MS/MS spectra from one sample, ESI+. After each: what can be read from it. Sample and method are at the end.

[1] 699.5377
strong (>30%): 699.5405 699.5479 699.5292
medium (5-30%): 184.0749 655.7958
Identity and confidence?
Ion C39H76N2O6P+, likely [M+H]+ of C39H75N2O6P; structure open. This scan alone may not settle the call. Retention 402 s.

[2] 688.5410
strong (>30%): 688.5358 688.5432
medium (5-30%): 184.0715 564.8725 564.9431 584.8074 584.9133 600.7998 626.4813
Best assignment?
Reads as inorganic or metal-containing ion. Retention 420 s.

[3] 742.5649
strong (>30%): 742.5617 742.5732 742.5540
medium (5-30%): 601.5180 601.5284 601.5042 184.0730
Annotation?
Ion formula probably C40H82NNaO7P+. This ion alone may not settle the call. Retention 601 s.
Peak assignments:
- 601.5284: C36H74O4P+ (C4H8NNaO3 lost)
- 742.5732: C40H82NNaO7P+ (precursor)

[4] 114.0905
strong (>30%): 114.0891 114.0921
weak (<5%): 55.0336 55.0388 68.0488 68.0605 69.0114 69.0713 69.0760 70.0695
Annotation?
Ion formula probably C6H12NO+. This scan alone may not settle the call. Retention 1083 s.

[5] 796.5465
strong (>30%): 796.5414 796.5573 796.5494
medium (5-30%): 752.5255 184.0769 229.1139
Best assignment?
Ion C44H79NO9P+, likely [M+H]+ of C44H78NO9P; structure open. Retention 407 s.
Peak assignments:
- 184.0769: C12H10NO+
- 752.5255: C42H75NO8P+ (C2H4O lost)
- 796.5414: C44H79NO9P+ (precursor)
- 796.5494: C44H79NO9P+ (precursor)
- 796.5573: C44H79NO9P+ (precursor)

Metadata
Species: Homo sapiens
Preparation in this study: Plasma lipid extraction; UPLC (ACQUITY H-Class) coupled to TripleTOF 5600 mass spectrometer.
This injection: material: plasma
Data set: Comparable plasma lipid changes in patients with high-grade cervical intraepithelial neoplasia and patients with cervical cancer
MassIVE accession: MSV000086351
